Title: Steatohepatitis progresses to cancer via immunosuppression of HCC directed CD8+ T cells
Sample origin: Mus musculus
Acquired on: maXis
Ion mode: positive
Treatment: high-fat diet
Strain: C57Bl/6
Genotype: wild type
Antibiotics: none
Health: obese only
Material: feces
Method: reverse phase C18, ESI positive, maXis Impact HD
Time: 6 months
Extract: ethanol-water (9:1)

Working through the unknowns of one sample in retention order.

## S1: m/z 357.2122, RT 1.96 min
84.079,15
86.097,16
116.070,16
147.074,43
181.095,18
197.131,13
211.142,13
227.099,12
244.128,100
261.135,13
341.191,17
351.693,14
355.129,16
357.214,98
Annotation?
Ion formula probably C16H29N4O5+.

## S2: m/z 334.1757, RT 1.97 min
86.097,40 C5H12N+
116.071,13
130.067,9
158.059,21 C10H8NO+
175.088,46
201.084,8
203.081,11 C11H11N2O2+
215.106,9 C14H15O2+
221.091,100 C11H13N2O3+
222.090,15 C15H12NO+
272.171,10
326.198,8
332.189,8
334.175,88 precursor
What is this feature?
Likely formula C17H23N3O4 ([M+H]+, ion C17H24N3O4+). This scan alone may not settle the call. Confidence 0.83.

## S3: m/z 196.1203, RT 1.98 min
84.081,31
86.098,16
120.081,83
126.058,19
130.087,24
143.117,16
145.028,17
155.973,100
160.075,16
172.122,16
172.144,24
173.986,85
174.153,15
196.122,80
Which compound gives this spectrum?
Low-mass fragments fit 120.081 C8H10N+.

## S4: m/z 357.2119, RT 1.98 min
76.042,31
86.097,53 C5H12N+
116.069,100
120.081,30 C8H10N+
129.101,51 C6H13N2O+
156.072,45
181.098,41
242.150,38 C11H20N3O3+
332.010,30
340.186,45 C16H26N3O5+
355.168,30
355.201,59
355.238,27
357.212,71 precursor
Identity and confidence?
Ion formula probably C16H29N4O5+. This scan alone may not settle the call. Confidence 0.80.

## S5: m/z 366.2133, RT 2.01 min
110.071,34 C5H8N3+
120.066,11 C4H10NO3+
120.081,21
138.065,6 C6H8N3O+
187.105,6
195.114,6
203.080,6
223.106,6
229.154,82 C11H21N2O3+
235.121,27 C13H17NO3+•
341.035,6
356.209,7
358.720,8
366.211,100 precursor
Best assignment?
Likely formula C17H27N5O4 ([M+H]+, ion C17H28N5O4+). Confidence 0.71.
Ranked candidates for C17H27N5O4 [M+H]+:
CCC(C)C(NC(=O)C1CCCN1C(=O)C(N)Cc1cnc[nH]1)C(=O)O, p=0.21
CC(C)CC(NC(=O)C1CCCN1C(=O)C(N)Cc1cnc[nH]1)C(=O)O, p=0.15
COC(=O)C(NC(=O)C1CCCN1C(=O)C(N)Cc1cnc[nH]1)C(C)C (in silico), p=0.05
not listed, p=0.59

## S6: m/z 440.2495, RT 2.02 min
86.098,12
116.070,17 C5H10NO2+
181.132,24 C8H15N5+•
199.145,16
212.102,17 C9H14N3O3+
213.087,13 C9H13N2O4+
213.124,13 C10H17N2O3+
227.101,43 C10H15N2O4+
228.108,11 C8H14N5O3+
229.118,17 C10H17N2O4+
327.167,12
328.188,16
423.231,12
440.249,100 precursor
Which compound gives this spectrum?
Likely formula C20H33N5O6 ([M+H]+, ion C20H34N5O6+). Confidence 0.80.

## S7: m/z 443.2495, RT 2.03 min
116.070,16 C5H10NO2+
181.131,13
199.103,11 C4H15N4O5+
199.142,12
201.122,13 C9H17N2O3+
210.122,7
215.138,9 C10H19N2O3+
227.101,34 C10H15N2O4+
229.116,10
245.110,8 C5H17N4O7+
311.165,11
328.188,11
441.247,8
443.248,100 precursor
What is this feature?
Likely formula C20H34N4O7 ([M+H]+, ion C20H35N4O7+). This scan alone may not settle the call. Confidence 0.75.

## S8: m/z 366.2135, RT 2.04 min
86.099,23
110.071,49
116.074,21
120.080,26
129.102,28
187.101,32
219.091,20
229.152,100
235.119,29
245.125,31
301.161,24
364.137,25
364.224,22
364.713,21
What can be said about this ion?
Low-mass fragments fit 129.102 C6H13N2O+, 120.080 C8H10N+.

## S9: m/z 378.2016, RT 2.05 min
100.076,8 C5H10NO+
116.070,32 C5H10NO2+
136.075,96 C8H10NO+
137.079,6
217.132,8 C13H17N2O+
235.144,13 C13H19N2O2+
246.114,15 C17H14N2+•
247.111,9 C18H15O+
263.138,99 C14H19N2O3+
264.140,12
279.132,52 C14H19N2O4+
280.138,9
361.173,10 C19H25N2O5+
378.201,100 precursor
What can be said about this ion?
Tentatively Val-Tyr-Pro, CC(C)C(N)C(=O)NC(Cc1ccc(O)cc1)C(=O)N1CCCC1C(=O)O or a related isomer (C19H27N3O5, [M+H]+). Class: Carboxylic acids and derivatives. Confidence 0.52.
Ranked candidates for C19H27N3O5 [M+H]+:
Val-Tyr-Pro, CC(C)C(N)C(=O)NC(Cc1ccc(O)cc1)C(=O)N1CCCC1C(=O)O, p=0.13
NCCCCC(=O)NC(Cc1ccc(O)cc1)C(=O)N1CCCC1C(=O)O (in silico), p=0.11
Tyr-Val-Pro, CC(C)C(NC(=O)C(N)Cc1ccc(O)cc1)C(=O)N1CCCC1C(=O)O, p=0.07
not listed, p=0.69

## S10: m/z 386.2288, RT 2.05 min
110.071,2 C5H8N3+
116.073,1
136.079,2
152.069,1 C8H10NO2+
156.076,9 C6H10N3O2+
261.142,1
305.146,2
338.212,2
340.221,14 C17H30N3O4+
341.214,2
342.234,2
367.132,1
384.214,8
386.227,100 precursor
Identity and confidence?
Ion formula probably C18H32N3O6+. This scan alone may not settle the call. Confidence 0.76.

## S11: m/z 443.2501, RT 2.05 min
116.070,50 C5H10NO2+
153.137,14 C9H17N2+
199.148,17 C15H19+
203.047,20
212.104,9
217.118,13 C9H17N2O4+
227.102,15 C10H15N2O4+
229.152,10
300.189,13
328.186,17 C15H26N3O5+
426.226,14
441.207,12
441.247,9
443.249,100 precursor
Best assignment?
Likely formula C20H34N4O7 ([M+H]+, ion C20H35N4O7+). This scan alone may not settle the call. Confidence 0.75.

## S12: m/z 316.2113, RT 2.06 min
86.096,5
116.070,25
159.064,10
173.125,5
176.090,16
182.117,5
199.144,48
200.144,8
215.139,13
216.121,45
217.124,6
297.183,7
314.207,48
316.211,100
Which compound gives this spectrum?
Likely formula C16H29NO5 ([M+H]+, ion C16H30NO5+).

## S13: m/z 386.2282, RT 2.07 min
110.073,3
111.076,1
116.069,2
132.103,1
136.077,1
156.076,9 C6H10N3O2+
313.219,1
340.221,12 C17H30N3O4+
341.222,2
342.246,1
367.202,1
384.159,1
384.213,8
386.227,100 precursor
What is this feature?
Ion formula probably C18H32N3O6+. This scan alone may not settle the call. Confidence 0.82.

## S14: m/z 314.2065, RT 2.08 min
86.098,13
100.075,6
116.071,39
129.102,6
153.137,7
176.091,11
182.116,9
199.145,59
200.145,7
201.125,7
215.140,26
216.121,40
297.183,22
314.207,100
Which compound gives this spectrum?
The ion is C15H28N3O4+. This scan alone may not settle the call.

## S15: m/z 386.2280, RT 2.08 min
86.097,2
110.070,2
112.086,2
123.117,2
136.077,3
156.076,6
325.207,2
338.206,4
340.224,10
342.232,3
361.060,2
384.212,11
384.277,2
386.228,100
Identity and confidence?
Ion formula probably C18H32N3O6+. This scan alone may not settle the call.

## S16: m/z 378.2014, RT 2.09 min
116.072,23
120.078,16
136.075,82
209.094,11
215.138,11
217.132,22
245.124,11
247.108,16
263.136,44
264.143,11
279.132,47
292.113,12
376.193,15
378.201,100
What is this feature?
Likely formula C19H27N3O5 ([M+H]+, ion C19H28N3O5+).

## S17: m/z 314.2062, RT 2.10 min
86.098,33
116.071,58 C5H10NO2+
129.103,17
154.125,13
171.118,11
176.091,19 C7H14NO4+
182.114,11 C5H16N3O4+
199.144,89 C10H19N2O2+
215.136,24
216.124,17 C10H18NO4+
296.206,14
297.182,14 C15H25N2O4+
312.191,13
314.205,100 precursor
What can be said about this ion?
Ion formula probably C15H28N3O4+. Confidence 0.70.

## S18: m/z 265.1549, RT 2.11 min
84.085,10
86.098,9
87.046,8
116.075,12
120.080,100 C8H10N+
121.096,9 C4H13N2O2+
128.073,15
129.101,11 C6H13N2O+
194.080,9 C10H12NO3+
202.106,10
229.107,9
238.047,9
248.122,15
265.152,33 precursor
What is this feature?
Likely formula C14H20N2O3 ([M+H]+, ion C14H21N2O3+). Class: Carboxylic acids and derivatives. This scan alone may not settle the call. Confidence 0.91.

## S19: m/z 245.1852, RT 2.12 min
86.097,76 C5H12N+
87.099,5
99.061,2
102.035,2
126.053,3
127.059,3
132.104,8
170.060,2
199.184,6
209.809,2
227.174,3 C12H23N2O2+
229.064,5
237.137,3
245.185,100 precursor
Annotation?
Likely formula C12H24N2O3 ([M+H]+, ion C12H25N2O3+). Class: Carboxylic acids and derivatives. This scan alone may not settle the call. Confidence 0.81.
Ranked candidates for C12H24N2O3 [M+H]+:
Leucylleucine, CC(C)CC(N)C(=O)NC(CC(C)C)C(=O)O, p=0.06
H-Leu-Ile-OH, CCC(C)C(NC(=O)C(N)CC(C)C)C(=O)O, p=0.05
not listed, p=0.89

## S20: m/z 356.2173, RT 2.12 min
86.094,1
110.073,6
116.070,2 C5H10NO2+
129.068,2
156.078,7
157.076,2 C10H9N2+
243.138,1 C16H19O2+
310.212,12 C16H28N3O3+
311.216,3
324.125,1
348.967,1
354.132,1
354.194,1
356.216,100 precursor
What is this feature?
Ion formula probably C17H30N3O5+. This scan alone may not settle the call. Confidence 0.75.

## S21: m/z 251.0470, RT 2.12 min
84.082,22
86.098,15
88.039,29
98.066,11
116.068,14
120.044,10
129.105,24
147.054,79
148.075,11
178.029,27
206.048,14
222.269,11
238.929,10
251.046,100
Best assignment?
Not annotated.

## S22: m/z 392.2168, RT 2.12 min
84.081,7 C5H10N+
86.099,8
116.069,17 C5H10NO2+
120.080,6 C8H10N+
132.105,7
136.076,31 C8H10NO+
249.156,25
260.127,26 C15H18NO3+
261.145,18 C11H21N2O5+
277.154,32 C15H21N2O3+
278.163,11 C18H20N3+
332.685,7
390.199,12
392.216,100 precursor
What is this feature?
Ion formula probably C20H30N3O5+. Confidence 0.63.
Ranked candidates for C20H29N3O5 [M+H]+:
Leu-Tyr-Pro, CC(C)CC(N)C(=O)NC(Cc1ccc(O)cc1)C(=O)N1CCCC1C(=O)O, p=0.18
Ile-Tyr-Pro, CCC(C)C(N)C(=O)NC(Cc1ccc(O)cc1)C(=O)N1CCCC1C(=O)O, p=0.10
Tyr-Ile-Pro, CCC(C)C(NC(=O)C(N)Cc1ccc(O)cc1)C(=O)N1CCCC1C(=O)O, p=0.07
Tyr-Leu-Pro, CC(C)CC(NC(=O)C(N)Cc1ccc(O)cc1)C(=O)N1CCCC1C(=O)O, p=0.06
not listed, p=0.59

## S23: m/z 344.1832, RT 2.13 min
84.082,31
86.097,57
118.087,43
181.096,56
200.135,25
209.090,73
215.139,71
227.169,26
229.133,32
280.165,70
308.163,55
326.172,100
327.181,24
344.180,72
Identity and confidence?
Losses from the precursor: H2O to 326.172.

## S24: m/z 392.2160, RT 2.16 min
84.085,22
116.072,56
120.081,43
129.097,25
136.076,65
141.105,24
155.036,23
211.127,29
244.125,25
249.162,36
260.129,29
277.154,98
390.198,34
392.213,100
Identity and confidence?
Low-mass fragments fit 120.081 C8H10N+.

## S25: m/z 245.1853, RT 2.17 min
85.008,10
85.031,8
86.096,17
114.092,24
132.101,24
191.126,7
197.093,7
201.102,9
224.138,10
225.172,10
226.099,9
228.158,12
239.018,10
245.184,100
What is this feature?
Likely formula C12H24N2O3 ([M+H]+, ion C12H25N2O3+).

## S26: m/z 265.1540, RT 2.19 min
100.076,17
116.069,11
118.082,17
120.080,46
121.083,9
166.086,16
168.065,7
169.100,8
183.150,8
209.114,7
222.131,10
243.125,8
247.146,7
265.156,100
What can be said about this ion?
Low-mass fragments fit 169.100 C13H13+, 168.065 C8H10NO3+, 120.080 C8H10N+, 100.076 C5H10NO+.

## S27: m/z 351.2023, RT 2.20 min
87.089,7
116.069,6
123.054,42 C6H7N2O+
124.055,6
129.103,12 C6H13N2O+
157.095,7
173.129,10
175.082,8 C5H11N4O3+
215.113,8 C8H15N4O3+
229.153,35 C11H21N2O3+
238.123,10 C16H16NO+
333.280,6
349.174,15
351.203,100 precursor
What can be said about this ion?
Likely formula C17H26N4O4 ([M+H]+, ion C17H27N4O4+). This scan alone may not settle the call. Confidence 0.71.

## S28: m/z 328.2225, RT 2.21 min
86.095,5 C5H12N+
116.071,27 C5H10NO2+
120.079,6
185.165,10 C10H21N2O+
196.132,5 C11H18NO2+
211.144,4 C11H19N2O2+
213.160,38 C11H21N2O2+
214.161,7
215.136,30
216.142,6
229.153,6 C11H21N2O3+
311.297,5
326.207,8
328.223,100 precursor
What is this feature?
Likely formula C16H29N3O4 ([M+H]+, ion C16H30N3O4+). This scan alone may not settle the call. Confidence 0.92.
Ranked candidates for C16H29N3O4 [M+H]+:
Ile-Val-Pro, CCC(C)C(N)C(=O)NC(C(=O)N1CCCC1C(=O)O)C(C)C, p=0.07
Leu-Val-Pro, CC(C)CC(N)C(=O)NC(C(=O)N1CCCC1C(=O)O)C(C)C, p=0.05
not listed, p=0.88

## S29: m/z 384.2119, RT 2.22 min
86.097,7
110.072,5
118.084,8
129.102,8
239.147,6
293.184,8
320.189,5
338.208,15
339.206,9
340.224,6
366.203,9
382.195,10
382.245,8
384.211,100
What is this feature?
Ion formula probably C18H30N3O6+. This ion alone may not settle the call.
